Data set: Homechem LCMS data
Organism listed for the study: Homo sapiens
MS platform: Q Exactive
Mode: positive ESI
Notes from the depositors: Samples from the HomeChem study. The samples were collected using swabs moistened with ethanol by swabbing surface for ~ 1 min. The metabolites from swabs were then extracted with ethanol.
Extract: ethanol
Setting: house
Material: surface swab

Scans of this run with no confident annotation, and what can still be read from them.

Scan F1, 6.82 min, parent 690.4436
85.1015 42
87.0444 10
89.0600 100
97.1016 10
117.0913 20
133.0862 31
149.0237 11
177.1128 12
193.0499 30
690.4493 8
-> Tentative formulas, best first: C35H64NO12+ (100% of fragment height). Top candidate: [M+NH4]+ of C35H60O12. Under C35H64NO12+: fragments: 193.0499 C10H9O4+, 177.1128 C8H17O4+, 133.0862 C6H13O3+, 117.0913 C6H13O2+, 89.0600 C4H9O2+, 85.1015 C6H13+.

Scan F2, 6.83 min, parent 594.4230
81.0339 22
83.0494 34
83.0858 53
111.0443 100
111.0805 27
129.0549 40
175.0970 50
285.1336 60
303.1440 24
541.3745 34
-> Tentative formulas, best first: C30H60NO10+ (100% of fragment height). Top candidate: [M+NH4]+ of C30H56O10. Under C30H60NO10+: main product ions: 285.1336 C14H21O6+, 175.0970 C8H15O4+, 111.0443 C6H7O2+, 83.0858 C6H11+.

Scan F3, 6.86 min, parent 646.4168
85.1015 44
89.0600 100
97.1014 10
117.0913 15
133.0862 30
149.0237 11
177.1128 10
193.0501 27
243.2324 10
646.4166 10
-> Tentative formulas, best first: C33H60NO11+ (100% of fragment height). Top candidate: [M+NH4]+ of C33H56O11. Under C33H60NO11+: fragments: 133.0862 C6H13O3+, 89.0600 C4H9O2+, 85.1015 C6H13+.

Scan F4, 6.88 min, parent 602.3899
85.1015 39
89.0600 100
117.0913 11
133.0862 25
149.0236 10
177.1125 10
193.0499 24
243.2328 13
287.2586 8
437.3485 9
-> Small ions: 133.0862 C6H13O3+, 117.0913 C6H13O2+, 89.0600 C4H9O2+, 85.1015 C6H13+. Commonly read as 133.0862 (polyethylene glycol unit), 89.0600 (polyethylene glycol unit), though other structures fit. Tentative formulas, best first: C31H56NO10+ (100% of fragment height).

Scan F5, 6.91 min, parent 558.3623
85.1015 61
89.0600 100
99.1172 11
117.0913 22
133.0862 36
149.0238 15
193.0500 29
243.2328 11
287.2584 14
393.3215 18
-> Small ions: 133.0862 C6H13O3+, 117.0913 C6H13O2+, 99.1172 C7H15+, 89.0600 C4H9O2+, 85.1015 C6H13+. Commonly read as 133.0862 (polyethylene glycol unit), 89.0600 (polyethylene glycol unit), though other structures fit. Tentative formulas, best first: C29H52NO9+ (100% of fragment height).

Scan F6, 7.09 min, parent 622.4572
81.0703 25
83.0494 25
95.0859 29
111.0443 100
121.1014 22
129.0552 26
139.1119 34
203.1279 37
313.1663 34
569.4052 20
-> Small ions: 139.1119 C9H15O+, 129.0552 C6H9O3+, 111.0443 C6H7O2+, 95.0859 C7H11+, 83.0494 C5H7O+, 81.0703 C6H9+.

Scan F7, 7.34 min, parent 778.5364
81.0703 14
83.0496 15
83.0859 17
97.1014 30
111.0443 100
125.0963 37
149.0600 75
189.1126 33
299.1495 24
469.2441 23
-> Fragment formulas: 189.1126 C9H17O4+, 149.0600 C9H9O2+, 111.0443 C6H7O2+, 97.1014 C7H13+. Ion C40H76NO13+, likely [M+NH4]+ of C40H72O13; structure open. Confidence 0.79.

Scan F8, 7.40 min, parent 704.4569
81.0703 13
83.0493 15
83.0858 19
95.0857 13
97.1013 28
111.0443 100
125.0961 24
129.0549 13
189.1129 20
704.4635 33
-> Small ions: 129.0549 C6H9O3+, 111.0443 C6H7O2+, 97.1013 C7H13+, 95.0857 C7H11+, 83.0858 C6H11+, 83.0493 C5H7O+, 81.0703 C6H9+. Tentative formulas, best first: C36H66NO12+ (96% of fragment height).

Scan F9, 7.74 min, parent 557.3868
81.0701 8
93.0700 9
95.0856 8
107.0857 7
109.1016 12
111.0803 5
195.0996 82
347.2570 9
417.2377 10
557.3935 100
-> Small ions: 109.1016 C8H13+, 107.0857 C8H11+, 95.0856 C7H11+, 93.0700 C7H9+, 81.0701 C6H9+.

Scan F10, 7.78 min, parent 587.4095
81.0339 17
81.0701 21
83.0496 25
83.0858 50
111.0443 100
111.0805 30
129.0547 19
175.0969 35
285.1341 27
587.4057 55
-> Small ions: 111.0805 C7H11O+, 111.0443 C6H7O2+, 83.0858 C6H11+, 83.0496 C5H7O+, 81.0701 C6H9+, 81.0339 C5H5O+. Tentative formulas, best first: C32H60O7P+ (97% of fragment height).

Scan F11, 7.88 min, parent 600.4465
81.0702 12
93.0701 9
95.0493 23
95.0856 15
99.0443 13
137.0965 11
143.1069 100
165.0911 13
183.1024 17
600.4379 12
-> Best ion formula, uncertain: C33H62NO8+. Another ion of the same compound would help confirm this. Confidence 0.61.

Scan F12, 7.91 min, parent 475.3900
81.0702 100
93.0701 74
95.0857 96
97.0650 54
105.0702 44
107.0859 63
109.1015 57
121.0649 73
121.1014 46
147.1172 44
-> Small ions: 147.1172 C11H15+, 121.0649 C8H9O+, 109.1015 C8H13+, 107.0859 C8H11+, 97.0650 C6H9O+, 95.0857 C7H11+, 93.0701 C7H9+, 81.0702 C6H9+.
